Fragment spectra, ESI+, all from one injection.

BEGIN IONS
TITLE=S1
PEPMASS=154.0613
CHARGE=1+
72.938 15
90.948 7
112.051 100 C4H6N3O+
113.054 2
113.964 30
131.974 18
136.040 17
154.061 5 precursor
END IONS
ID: Tentatively N-(2-oxo-1H-pyrimidin-6-yl)acetamide, CC(=O)Nc1ccnc(=O)[nH]1 (C6H7N3O2, [M+H]+). (p = 0.50). It comes off at 0.5 min.
Candidates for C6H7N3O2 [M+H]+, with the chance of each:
- N-(2-oxo-1H-pyrimidin-6-yl)acetamide, CC(=O)Nc1ccnc(=O)[nH]1 (50%)
- other (50%)

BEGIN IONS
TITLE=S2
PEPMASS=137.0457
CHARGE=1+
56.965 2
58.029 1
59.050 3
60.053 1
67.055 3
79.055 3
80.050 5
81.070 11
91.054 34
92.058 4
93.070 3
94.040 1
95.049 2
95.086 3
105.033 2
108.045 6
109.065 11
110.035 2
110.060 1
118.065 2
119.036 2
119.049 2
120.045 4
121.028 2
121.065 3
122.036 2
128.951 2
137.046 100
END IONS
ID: Ion C5H5N4O+, likely [M+H]+ of C5H4N4O; structure open. It comes off at 0.6 min.

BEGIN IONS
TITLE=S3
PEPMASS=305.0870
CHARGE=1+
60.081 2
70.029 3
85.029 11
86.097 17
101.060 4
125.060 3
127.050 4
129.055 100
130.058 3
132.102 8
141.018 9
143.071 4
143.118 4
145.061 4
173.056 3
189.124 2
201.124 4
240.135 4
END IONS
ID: Mass differences fit C6H8O6 to 129.055. Fragments with one fitting formula: 129.055 C6H9O3+, 86.097 C5H12N+, 85.029 C4H5O2+. It comes off at 0.7 min.

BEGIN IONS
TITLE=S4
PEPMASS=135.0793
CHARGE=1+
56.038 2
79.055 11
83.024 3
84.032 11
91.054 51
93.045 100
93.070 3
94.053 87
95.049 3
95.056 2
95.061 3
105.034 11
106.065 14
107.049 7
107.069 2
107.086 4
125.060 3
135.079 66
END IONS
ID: Fragments with one fitting formula: 107.049 C7H7O+, 106.065 C7H8N+, 93.045 C5H5N2+, 91.054 C7H7+, 79.055 C6H7+. It comes off at 0.5 min.

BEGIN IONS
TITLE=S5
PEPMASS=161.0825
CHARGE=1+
54.034 6 C3H4N+
57.070 4
66.034 3
67.030 5 C3H3N2+
68.050 25 C4H6N+
69.045 5 C3H5N2+
79.029 9 C4H3N2+
86.032 3
91.054 3
92.050 6 C6H6N+
93.045 40 C5H5N2+
95.061 13 C5H7N2+
96.045 15
100.076 9
104.050 5 C7H6N+
105.034 100
107.061 4 C6H7N2+
108.056 4 C5H6N3+
111.056 7
118.065 23
119.061 12 C7H7N2+
120.056 59 C6H6N3+
121.064 17 C6H7N3+•
134.060 13
134.072 11 C7H8N3+
136.051 3
144.045 8
161.083 60 precursor
END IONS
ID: Best ion formula, uncertain: C8H9N4+. (p = 0.78). It comes off at 0.5 min.

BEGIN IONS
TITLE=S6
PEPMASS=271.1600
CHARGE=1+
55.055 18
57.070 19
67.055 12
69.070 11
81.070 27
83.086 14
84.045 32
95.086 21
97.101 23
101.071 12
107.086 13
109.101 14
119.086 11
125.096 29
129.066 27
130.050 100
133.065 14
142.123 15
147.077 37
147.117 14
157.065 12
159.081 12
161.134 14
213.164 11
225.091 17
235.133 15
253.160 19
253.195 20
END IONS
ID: Fragments with one fitting formula: 142.123 C8H16NO+, 101.071 C4H9N2O+, 84.045 C4H6NO+, 69.070 C5H9+, 67.055 C5H7+, 57.070 C4H9+, 55.055 C4H7+. It comes off at 0.5 min.

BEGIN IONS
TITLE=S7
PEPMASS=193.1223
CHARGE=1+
76.040 8
79.055 6 C6H7+
81.070 8 C6H9+
91.054 27 C7H7+
93.070 11 C7H9+
95.049 5 C6H7O+
95.086 6 C7H11+
105.034 25 C7H5O+
105.070 22 C8H9+
107.049 10 C7H7O+
109.065 7 C7H9O+
119.049 37 C8H7O+
119.086 15 C9H11+
131.086 7 C10H11+
133.029 7
133.065 46 C9H9O+
133.101 54 C10H13+
135.080 8 C9H11O+
146.060 100
147.064 26
147.081 11 C10H11O+
147.117 24 C11H15+
151.039 8
157.102 5 C12H13+
162.055 7
175.076 5
175.112 16 C12H15O+
193.123 21 precursor
END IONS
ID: The ion is C12H17O2+. (p = 1.00). It comes off at 0.5 min.
Candidates, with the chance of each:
- Jasmonic acid, CCC=CCC1C(=O)CCC1CC(=O)O as [M+H-H2O]+ (27%)
- CC1(C)C2CC=C(C=CC(=O)O)C1C2 as [M+H]+ (8%)
- other (65%)

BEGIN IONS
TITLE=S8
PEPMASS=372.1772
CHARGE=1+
95.061 36 C5H7N2+
112.087 22 C5H10N3+
178.134 11 C10H16N3+
196.145 100 C10H18N3O+
197.148 4
END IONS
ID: Best ion formula, uncertain: C16H26N3O7+. This ion alone may not settle the call. (p = 0.67). It comes off at 0.6 min.

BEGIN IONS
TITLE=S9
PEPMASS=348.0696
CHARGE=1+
86.097 7
146.060 2
172.037 100 C8H7NNaO2+
173.041 4
199.022 3
201.124 11
348.070 29 precursor
END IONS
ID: Ion C14H15NNaO8+, likely [M+Na]+ of C14H15NO8; structure open. Class: Organooxygen compounds. (p = 0.85). It comes off at 0.6 min.
Candidates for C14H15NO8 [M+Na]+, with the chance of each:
- Dihyroxy-1H-indole glucuronide I, O=C(O)C1OC(Oc2cc3[nH]ccc3cc2O)C(O)C(O)C1O (8%)
- O=C1Nc2ccccc2C1OC1OC(C(=O)O)C(O)C(O)C1O (in silico) (5%)
- other (87%)

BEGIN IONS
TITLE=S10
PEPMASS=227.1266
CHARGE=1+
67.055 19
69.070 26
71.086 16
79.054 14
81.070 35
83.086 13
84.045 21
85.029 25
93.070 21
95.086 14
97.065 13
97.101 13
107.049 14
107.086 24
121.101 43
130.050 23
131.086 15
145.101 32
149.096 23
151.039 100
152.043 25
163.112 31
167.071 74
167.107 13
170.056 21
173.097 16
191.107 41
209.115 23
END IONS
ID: Mass differences fit H2O to 209.115. Fragments with one fitting formula: 170.056 C6H8N3O3+, 167.107 C10H15O2+, 163.112 C11H15O+, 149.096 C10H13O+, 121.101 C9H13+, 107.086 C8H11+, 107.049 C7H7O+, 97.101 C7H13+, 97.065 C6H9O+, 95.086 C7H11+, 93.070 C7H9+, 85.029 C4H5O2+, 83.086 C6H11+, 81.070 C6H9+, 79.054 C6H7+, 71.086 C5H11+, 69.070 C5H9+, 67.055 C5H7+. It comes off at 0.5 min.

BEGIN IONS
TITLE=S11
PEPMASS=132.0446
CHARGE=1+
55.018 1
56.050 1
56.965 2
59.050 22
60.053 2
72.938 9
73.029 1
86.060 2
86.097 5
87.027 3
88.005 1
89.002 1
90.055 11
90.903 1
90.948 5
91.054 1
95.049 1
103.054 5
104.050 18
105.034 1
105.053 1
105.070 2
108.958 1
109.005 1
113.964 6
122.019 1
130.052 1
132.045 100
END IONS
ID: The ion is C8H6NO+. This ion alone may not settle the call. It comes off at 0.6 min.

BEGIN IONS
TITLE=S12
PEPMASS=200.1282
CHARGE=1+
56.050 10 C3H6N+
79.055 39 C6H7+
84.045 16 C4H6NO+
93.070 8 C7H9+
97.065 47 C6H9O+
100.076 90 C5H10NO+
107.049 25 C7H7O+
119.086 13 C9H11+
120.081 11 C8H10N+
125.024 100
125.060 55 C7H9O2+
128.071 10 C6H10NO2+
128.951 14
135.081 8 C9H11O+
136.074 31
136.112 8 C9H14N+
140.071 18 C7H10NO2+
146.961 10
154.050 9
154.086 12 C8H12NO2+
155.975 11
164.107 16 C10H14NO+
170.118 18 C9H16NO2+
177.957 10
182.045 12
182.081 38
182.118 27 C10H16NO2+
200.128 28 precursor
END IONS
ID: Best ion formula, uncertain: C10H18NO3+. (p = 0.56). It comes off at 0.6 min.

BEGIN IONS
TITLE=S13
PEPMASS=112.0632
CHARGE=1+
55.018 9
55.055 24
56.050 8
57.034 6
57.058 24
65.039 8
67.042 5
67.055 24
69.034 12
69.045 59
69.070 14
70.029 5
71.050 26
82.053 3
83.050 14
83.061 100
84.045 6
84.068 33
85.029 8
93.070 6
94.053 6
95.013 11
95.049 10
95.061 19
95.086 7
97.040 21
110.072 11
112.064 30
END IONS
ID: Mass differences fit CO to 84.068. Fragments with one fitting formula: 97.040 C4H5N2O+, 95.061 C5H7N2+, 84.045 C4H6NO+, 83.061 C4H7N2+, 83.050 C5H7O+, 71.050 C4H7O+, 69.045 C3H5N2+, 69.034 C4H5O+, 67.055 C5H7+, 65.039 C5H5+, 57.034 C3H5O+, 56.050 C3H6N+, 55.055 C4H7+, 55.018 C3H3O+. It comes off at 0.5 min.

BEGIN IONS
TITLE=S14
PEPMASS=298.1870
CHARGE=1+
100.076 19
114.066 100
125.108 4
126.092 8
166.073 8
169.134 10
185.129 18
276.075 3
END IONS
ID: Fragments with one fitting formula: 169.134 C9H17N2O+, 166.073 C6H8N5O+, 114.066 C4H8N3O+. Formula candidates: C13H24N5O3+ (87% of fragment height). It comes off at 0.6 min.

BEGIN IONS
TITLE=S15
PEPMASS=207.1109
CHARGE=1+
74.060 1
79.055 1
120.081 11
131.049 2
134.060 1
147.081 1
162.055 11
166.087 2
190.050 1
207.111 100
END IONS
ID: The ion is C9H16N2NaO2+. This ion alone may not settle the call. It comes off at 0.6 min.

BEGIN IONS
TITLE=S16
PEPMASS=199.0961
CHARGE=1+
55.055 22 C4H7+
67.055 16 C5H7+
69.070 28 C5H9+
74.097 80
76.040 23
79.055 28 C6H7+
81.070 19 C6H9+
83.086 29 C6H11+
91.054 21 C7H7+
93.070 50 C7H9+
95.049 36 C6H7O+
97.065 16 C6H9O+
97.101 27 C7H13+
100.076 31
107.086 36 C8H11+
109.065 19 C7H9O+
111.081 16 C7H11O+
117.070 19 C9H9+
123.044 23 C7H7O2+
125.096 27 C8H13O+
135.081 87 C9H11O+
139.075 24 C8H11O2+
140.047 100 C7H8O3+•
153.091 71 C9H13O2+
155.071 40 C8H11O3+
163.076 34 C10H11O2+
181.086 62 C10H13O3+
199.098 21 precursor
END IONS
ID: Ion C10H15O4+, likely [M+H]+ of C10H14O4; structure open. (p = 0.80). It comes off at 0.5 min.

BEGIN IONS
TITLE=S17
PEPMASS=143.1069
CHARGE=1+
55.018 17 C3H3O+
55.055 92 C4H7+
57.070 12 C4H9+
67.055 10 C5H7+
69.034 24 C4H5O+
69.070 100 C5H9+
71.050 13 C4H7O+
71.086 11 C5H11+
72.081 14
73.029 71 C3H5O2+
73.065 17 C4H9O+
79.055 26 C6H7+
81.070 21 C6H9+
83.049 19 C5H7O+
83.086 89 C6H11+
97.029 12
97.065 45 C6H9O+
97.101 88 C7H13+
98.060 18
100.076 10
107.086 12 C8H11+
114.091 9
115.075 7 C6H11O2+
125.024 25
125.060 15
125.096 30 C8H13O+
126.091 10
143.107 11 precursor
END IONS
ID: Ion C8H15O2+, likely [M+H]+ of C8H14O2; structure open. (p = 0.80). It comes off at 0.5 min.
Candidates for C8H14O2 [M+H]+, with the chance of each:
- CCCC1CCCC(=O)O1 (10%)
- other (90%)

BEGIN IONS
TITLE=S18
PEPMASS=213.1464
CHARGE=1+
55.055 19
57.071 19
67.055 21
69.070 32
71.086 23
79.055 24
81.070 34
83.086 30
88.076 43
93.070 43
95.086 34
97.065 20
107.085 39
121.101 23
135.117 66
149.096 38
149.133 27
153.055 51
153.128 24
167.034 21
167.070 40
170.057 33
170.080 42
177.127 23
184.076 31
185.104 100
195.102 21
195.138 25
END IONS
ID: Fragments with one fitting formula: 71.086 C5H11+, 57.071 C4H9+. It comes off at 0.4 min.

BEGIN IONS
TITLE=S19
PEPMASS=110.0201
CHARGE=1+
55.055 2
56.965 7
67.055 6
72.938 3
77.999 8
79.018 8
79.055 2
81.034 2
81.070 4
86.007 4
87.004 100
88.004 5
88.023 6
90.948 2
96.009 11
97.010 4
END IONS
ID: Not annotated. It comes off at 0.7 min.

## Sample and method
Organism or sample type: Homo sapiens
Mass spectrometer: Q Exactive
Study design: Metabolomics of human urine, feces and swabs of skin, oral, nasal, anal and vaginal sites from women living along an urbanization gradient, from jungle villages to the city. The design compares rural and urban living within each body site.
Clinical group: healthy
Method: C18 positive ESI, Q Exactive
Material: urine
Extract: methanol
Study: Amerindians UrbanizationGradient
Repository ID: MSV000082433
